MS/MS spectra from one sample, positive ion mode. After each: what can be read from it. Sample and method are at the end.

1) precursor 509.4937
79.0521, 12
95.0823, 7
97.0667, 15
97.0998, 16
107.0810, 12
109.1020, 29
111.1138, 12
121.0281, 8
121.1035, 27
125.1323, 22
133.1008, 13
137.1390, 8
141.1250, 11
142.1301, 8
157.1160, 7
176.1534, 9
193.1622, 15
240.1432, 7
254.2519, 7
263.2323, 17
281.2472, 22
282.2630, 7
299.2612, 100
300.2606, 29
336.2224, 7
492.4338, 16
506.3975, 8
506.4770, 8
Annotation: Small ions: 133.1008 C10H13+, 125.1323 C9H17+, 109.1020 C8H13+, 107.0810 C3H11N2O2+. RT 715 s.

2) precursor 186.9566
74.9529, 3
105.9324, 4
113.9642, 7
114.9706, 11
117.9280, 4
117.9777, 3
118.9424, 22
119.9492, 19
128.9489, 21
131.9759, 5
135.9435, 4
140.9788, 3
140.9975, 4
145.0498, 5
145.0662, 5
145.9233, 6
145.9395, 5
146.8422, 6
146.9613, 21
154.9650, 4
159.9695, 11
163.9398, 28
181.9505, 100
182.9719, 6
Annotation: Reads as inorganic or metal-containing ion. (p = 0.80). RT 674 s.

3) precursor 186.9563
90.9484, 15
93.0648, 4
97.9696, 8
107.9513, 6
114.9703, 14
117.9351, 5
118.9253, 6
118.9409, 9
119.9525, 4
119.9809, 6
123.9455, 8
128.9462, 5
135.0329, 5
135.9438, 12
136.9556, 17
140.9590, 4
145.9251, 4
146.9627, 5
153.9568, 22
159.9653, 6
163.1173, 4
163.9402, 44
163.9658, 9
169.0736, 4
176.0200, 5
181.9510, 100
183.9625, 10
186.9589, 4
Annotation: Reads as inorganic or metal-containing ion. (p = 0.80). RT 673 s.

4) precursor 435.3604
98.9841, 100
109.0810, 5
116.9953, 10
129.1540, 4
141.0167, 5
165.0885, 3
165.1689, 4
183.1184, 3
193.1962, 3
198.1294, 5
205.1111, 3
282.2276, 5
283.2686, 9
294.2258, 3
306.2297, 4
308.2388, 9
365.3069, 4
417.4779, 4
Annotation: [M+H]+ of C24H51O4P; a weak lead is Tris(2-ethylhexyl)phosphate, CCCCC(CC)COP(=O)(OCC(CC)CCCC)OCC(CC)CCCC or something close to it. Class: Organic phosphoric acids and derivatives. (p = 0.56). RT 719 s.
Chance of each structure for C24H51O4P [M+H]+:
  Tris(2-ethylhexyl)phosphate, CCCCC(CC)COP(=O)(OCC(CC)CCCC)OCC(CC)CCCC, p=0.36
  trioctyl phosphate, CCCCCCCCOP(=O)(OCCCCCCCC)OCCCCCCCC, p=0.04
  didodecyl hydrogen phosphate, CCCCCCCCCCCCOP(=O)(O)OCCCCCCCCCCCC, p=0.03
  other, p=0.57
Annotated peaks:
  98.9841 = H4O4P+

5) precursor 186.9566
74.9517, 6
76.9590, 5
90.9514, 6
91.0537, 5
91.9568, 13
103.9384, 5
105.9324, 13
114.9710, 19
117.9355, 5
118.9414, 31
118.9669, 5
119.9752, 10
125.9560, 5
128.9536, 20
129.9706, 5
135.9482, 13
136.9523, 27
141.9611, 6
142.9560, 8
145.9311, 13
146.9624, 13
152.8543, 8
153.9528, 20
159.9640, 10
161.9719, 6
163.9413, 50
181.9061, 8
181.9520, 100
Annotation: Reads as inorganic or metal-containing ion. (p = 0.80). RT 670 s.

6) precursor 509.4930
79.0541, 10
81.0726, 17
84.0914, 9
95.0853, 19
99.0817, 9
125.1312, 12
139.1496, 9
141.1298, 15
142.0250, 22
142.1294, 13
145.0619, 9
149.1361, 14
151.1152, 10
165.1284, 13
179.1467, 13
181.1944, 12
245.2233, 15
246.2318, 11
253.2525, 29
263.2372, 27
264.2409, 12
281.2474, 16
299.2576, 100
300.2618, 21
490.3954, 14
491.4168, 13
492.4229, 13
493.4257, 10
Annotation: Ion formula probably C33H65O3+. (p = 0.55). RT 717 s.
Annotated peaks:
  79.0541 = C6H7+
  95.0853 = C7H11+
  125.1312 = C9H17+
  181.1944 = C13H25+
  253.2525 = C17H33O+
  263.2372 = C18H31O+
  281.2474 = C18H33O2+
  299.2576 = C18H35O3+

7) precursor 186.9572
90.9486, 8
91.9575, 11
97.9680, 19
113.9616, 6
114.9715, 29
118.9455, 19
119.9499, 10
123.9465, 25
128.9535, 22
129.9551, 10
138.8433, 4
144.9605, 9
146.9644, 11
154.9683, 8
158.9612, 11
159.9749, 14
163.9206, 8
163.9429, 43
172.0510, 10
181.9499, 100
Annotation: Reads as inorganic or metal-containing ion. (p = 0.80). RT 675 s.

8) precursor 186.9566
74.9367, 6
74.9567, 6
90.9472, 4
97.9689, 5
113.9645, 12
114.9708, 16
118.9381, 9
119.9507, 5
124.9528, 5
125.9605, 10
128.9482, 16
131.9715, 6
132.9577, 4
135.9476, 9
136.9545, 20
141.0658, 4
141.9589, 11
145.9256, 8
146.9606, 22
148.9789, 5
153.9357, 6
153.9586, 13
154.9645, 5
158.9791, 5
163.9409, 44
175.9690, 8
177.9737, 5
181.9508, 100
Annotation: Reads as inorganic or metal-containing ion. (p = 0.80). RT 672 s.

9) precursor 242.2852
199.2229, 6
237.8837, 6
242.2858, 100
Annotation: Composition C16H36N+; not identified further. This scan alone may not settle the call. RT 704 s.

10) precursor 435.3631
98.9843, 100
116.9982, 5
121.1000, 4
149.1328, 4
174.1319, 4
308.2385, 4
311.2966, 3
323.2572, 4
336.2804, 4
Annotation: [M+H]+ of C24H51O4P; a weak lead is Tris(2-ethylhexyl)phosphate, CCCCC(CC)COP(=O)(OCC(CC)CCCC)OCC(CC)CCCC or something close to it. This scan alone may not settle the call. (p = 0.52). RT 718 s.
Chance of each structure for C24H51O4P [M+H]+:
  Tris(2-ethylhexyl)phosphate, CCCCC(CC)COP(=O)(OCC(CC)CCCC)OCC(CC)CCCC, p=0.29
  trioctyl phosphate, CCCCCCCCOP(=O)(OCCCCCCCC)OCCCCCCCC, p=0.03
  didodecyl hydrogen phosphate, CCCCCCCCCCCCOP(=O)(O)OCCCCCCCCCCCC, p=0.03
  other, p=0.65
Annotated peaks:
  98.9843 = H4O4P+
  121.1000 = C9H13+
  149.1328 = C11H17+

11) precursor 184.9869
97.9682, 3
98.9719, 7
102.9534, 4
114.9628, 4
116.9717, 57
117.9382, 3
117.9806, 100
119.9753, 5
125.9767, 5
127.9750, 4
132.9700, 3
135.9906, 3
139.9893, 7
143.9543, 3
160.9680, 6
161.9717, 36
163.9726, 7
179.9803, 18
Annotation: Reads as inorganic or metal-containing ion. (p = 0.80). RT 764 s.

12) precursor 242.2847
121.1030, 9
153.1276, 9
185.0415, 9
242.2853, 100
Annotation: Composition C16H36N+; not identified further. RT 699 s.

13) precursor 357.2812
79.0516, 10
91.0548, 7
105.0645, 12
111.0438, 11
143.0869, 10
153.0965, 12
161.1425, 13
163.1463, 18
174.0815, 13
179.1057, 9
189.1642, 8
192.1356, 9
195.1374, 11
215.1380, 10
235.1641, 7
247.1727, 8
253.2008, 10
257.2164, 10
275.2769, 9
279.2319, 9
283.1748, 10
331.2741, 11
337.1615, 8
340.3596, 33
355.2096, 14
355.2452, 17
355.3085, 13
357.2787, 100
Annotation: Ion formula probably C24H37O2+. This scan alone may not settle the call. Some main peaks are unassigned, so the spectrum may be mixed. RT 705 s.

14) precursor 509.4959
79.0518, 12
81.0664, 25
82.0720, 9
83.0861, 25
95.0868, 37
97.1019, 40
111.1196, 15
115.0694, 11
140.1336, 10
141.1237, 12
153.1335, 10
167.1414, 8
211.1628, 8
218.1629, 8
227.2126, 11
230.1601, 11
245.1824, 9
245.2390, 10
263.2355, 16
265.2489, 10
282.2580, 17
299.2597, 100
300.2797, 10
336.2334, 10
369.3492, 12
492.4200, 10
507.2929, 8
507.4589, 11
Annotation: Small ions: 97.1019 C7H13+, 83.0861 C6H11+. RT 714 s.

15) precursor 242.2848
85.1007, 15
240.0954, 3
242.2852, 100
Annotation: Composition C16H36N+; not identified further. Class: Organonitrogen compounds. This scan alone may not settle the call. (p = 0.98). RT 729 s.
Annotated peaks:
  85.1007 = C6H13+
  242.2852 = C16H36N+ (precursor)

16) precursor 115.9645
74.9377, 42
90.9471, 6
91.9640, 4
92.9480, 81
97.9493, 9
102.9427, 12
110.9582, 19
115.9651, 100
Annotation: Reads as inorganic or metal-containing ion. (p = 0.80). RT 764 s.

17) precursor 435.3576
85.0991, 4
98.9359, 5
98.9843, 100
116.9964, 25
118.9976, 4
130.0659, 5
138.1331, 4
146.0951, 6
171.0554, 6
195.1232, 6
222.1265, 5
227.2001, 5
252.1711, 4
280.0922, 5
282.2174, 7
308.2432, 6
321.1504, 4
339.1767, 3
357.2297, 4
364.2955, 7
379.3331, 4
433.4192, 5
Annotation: [M+H]+ of C24H51O4P; a weak lead is Tris(2-ethylhexyl)phosphate, CCCCC(CC)COP(=O)(OCC(CC)CCCC)OCC(CC)CCCC or something close to it. This scan alone may not settle the call. (p = 0.52). RT 717 s.
Chance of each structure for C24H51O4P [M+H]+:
  Tris(2-ethylhexyl)phosphate, CCCCC(CC)COP(=O)(OCC(CC)CCCC)OCC(CC)CCCC, p=0.29
  trioctyl phosphate, CCCCCCCCOP(=O)(OCCCCCCCC)OCCCCCCCC, p=0.03
  didodecyl hydrogen phosphate, CCCCCCCCCCCCOP(=O)(O)OCCCCCCCCCCCC, p=0.03
  other, p=0.65
Annotated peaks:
  98.9843 = H4O4P+

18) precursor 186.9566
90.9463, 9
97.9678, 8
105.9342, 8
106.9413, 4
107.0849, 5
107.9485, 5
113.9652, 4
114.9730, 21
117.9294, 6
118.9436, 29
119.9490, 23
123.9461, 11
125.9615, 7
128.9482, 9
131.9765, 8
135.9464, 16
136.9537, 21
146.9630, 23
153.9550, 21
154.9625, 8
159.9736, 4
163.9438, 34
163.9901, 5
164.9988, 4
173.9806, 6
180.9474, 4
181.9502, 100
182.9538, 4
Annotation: Reads as inorganic or metal-containing ion. (p = 0.80). RT 669 s.

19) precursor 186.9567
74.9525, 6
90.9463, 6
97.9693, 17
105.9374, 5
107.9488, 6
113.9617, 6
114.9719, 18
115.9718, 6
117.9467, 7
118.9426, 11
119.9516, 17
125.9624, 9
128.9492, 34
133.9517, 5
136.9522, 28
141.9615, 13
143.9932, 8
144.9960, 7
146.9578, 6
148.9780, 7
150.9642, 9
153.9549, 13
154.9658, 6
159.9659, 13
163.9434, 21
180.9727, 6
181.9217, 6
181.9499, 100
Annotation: Reads as inorganic or metal-containing ion. (p = 0.80). RT 671 s.

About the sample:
Organism or sample type: Homo sapiens
Acquired on: maXis
Study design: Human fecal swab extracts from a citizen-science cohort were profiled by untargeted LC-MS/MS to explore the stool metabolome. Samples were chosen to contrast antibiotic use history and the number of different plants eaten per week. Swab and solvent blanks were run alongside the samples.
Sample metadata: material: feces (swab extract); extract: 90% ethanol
Study: AMG 500 09202016
